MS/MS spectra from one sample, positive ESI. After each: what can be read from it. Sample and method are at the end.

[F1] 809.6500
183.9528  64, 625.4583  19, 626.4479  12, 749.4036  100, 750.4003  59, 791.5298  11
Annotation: Best ion formula, uncertain: C47H90N2O6P+. A better scan would help confirm this. Much of the strong signal is not assigned to this ion. RT 1266 s.

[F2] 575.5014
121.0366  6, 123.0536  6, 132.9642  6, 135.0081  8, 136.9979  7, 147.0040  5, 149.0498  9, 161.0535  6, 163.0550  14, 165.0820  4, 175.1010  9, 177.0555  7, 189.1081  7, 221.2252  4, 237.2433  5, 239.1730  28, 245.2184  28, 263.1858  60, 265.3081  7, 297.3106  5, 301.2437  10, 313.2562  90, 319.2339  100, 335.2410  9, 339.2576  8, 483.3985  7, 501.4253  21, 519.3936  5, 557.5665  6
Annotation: Composition C37H67O4+; not identified further. A better scan would help confirm this. Much of the strong signal is not assigned to this ion. RT 1339 s.

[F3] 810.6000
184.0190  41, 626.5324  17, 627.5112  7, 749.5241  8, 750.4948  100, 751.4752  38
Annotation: Best ion formula, uncertain: C46H85NO8P+. A better scan would help confirm this. Much of the strong signal is not assigned to this ion. RT 1260 s.

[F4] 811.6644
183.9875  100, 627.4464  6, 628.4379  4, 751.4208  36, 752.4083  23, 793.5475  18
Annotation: Best ion formula, uncertain: C47H92N2O6P+. A better scan would help confirm this. RT 1327 s.

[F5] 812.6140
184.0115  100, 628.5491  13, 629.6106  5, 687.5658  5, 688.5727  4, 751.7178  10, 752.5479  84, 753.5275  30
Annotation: Composition C46H87NO8P+; not identified further. A better scan would help confirm this. RT 1314 s.

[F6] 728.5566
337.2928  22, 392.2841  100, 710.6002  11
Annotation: Best ion formula, uncertain: C41H79NO7P+. Likely class: Glycerophospholipids. RT 1325 s.

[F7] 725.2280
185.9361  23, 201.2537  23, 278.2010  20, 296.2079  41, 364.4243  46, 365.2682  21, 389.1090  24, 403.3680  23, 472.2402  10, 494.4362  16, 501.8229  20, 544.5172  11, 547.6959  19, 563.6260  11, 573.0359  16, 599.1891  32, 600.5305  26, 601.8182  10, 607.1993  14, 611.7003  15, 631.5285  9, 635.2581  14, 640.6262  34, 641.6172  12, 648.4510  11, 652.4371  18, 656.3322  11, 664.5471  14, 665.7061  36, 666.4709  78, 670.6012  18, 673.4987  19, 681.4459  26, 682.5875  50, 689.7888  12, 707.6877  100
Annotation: Best ion formula, uncertain: C33H41O18+. A better scan would help confirm this. Much of the strong signal is not assigned to this ion. RT 1293 s.

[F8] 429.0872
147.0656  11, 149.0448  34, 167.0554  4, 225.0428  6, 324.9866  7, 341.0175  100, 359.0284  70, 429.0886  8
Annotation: Likely siloxane background ion. RT 1294 s.

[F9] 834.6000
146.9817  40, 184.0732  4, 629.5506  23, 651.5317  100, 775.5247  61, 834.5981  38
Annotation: Best ion formula, uncertain: C46H86NNaO8P+. Likely class: Glycerophospholipids. RT 1287 s.
Annotated peaks: 146.9817 C2H5NaO4P+; 629.5506 C41H73O4+; 775.5247 C43H77NaO8P+ loss of C3H9N; 834.5981 C46H86NNaO8P+ precursor

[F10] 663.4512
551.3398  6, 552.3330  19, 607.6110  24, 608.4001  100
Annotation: [M+H]+ of C42H63O4P, probably Tris(2,4-di-tert-butylphenyl)phosphate, CC(C)(C)c1ccc(OP(=O)(Oc2ccc(C(C)(C)C)cc2C(C)(C)C)Oc2ccc(C(C)(C)C)cc2C(C)(C)C)c(C(C)(C)C)c1. Likely class: Organic phosphoric acids and derivatives. A better scan would help confirm this. RT 1263 s.
Annotated peaks: 608.4001 C38H57O4P+•
Structure candidates for C42H63O4P [M+H]+, most likely first: Tris(2,4-di-tert-butylphenyl)phosphate, CC(C)(C)c1ccc(OP(=O)(Oc2ccc(C(C)(C)C)cc2C(C)(C)C)Oc2ccc(C(C)(C)C)cc2C(C)(C)C)c(C(C)(C)C)c1, p=0.78; not listed, p=0.22

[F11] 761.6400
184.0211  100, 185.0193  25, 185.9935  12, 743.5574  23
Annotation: Best ion formula, uncertain: C43H88N2O6P+. The selected precursor is its M+2 isotope peak. RT 1329 s.

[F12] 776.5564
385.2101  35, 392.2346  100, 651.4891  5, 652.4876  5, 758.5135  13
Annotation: Composition C45H79NO7P+; not identified further. Likely class: Glycerophospholipids. A better scan would help confirm this. RT 1284 s.
Annotated peaks: 392.2346 C22H35NO3P+; 651.4891 C42H68O3P+

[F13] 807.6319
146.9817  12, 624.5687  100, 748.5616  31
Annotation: A weak lead: SM 40:2;O2, C45H89N2O6P, [M+Na]+. RT 1335 s.
Annotated peaks: 146.9817 C2H5NaO4P+; 748.5616 C42H80NNaO6P+ loss of C3H9N

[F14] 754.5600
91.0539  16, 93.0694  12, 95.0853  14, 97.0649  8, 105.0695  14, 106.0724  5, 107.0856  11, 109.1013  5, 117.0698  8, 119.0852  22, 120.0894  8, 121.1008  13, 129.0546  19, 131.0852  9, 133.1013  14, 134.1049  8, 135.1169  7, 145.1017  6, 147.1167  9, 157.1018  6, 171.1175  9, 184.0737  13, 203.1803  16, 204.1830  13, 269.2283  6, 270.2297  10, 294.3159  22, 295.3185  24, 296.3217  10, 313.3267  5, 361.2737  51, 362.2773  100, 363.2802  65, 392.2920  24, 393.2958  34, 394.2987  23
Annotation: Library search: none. Formula: undetermined. Small ions: 147.1167 C11H15+, 135.1169 C10H15+, 133.1013 C10H13+, 131.0852 C10H11+, 129.0546 C6H9O3+, 121.1008 C9H13+, 119.0852 C9H11+, 117.0698 C9H9+, 109.1013 C8H13+, 107.0856 C8H11+, 105.0695 C8H9+, 97.0649 C6H9O+, 95.0853 C7H11+, 93.0694 C7H9+, 91.0539 C7H7+. RT 1308 s.

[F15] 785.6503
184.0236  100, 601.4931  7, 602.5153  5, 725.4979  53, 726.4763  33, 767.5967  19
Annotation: Best ion formula, uncertain: C45H90N2O6P+. Much of the strong signal is not assigned to this ion. RT 1316 s.

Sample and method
Sample origin: Homo sapiens
Instrument: LTQ Velos ETD
Preparation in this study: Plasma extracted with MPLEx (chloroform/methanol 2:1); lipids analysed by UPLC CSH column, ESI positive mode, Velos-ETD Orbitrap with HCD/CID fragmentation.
Material: blood plasma
Clinical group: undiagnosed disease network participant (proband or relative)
Method: LC-MS/MS lipidomics, positive mode
Dataset: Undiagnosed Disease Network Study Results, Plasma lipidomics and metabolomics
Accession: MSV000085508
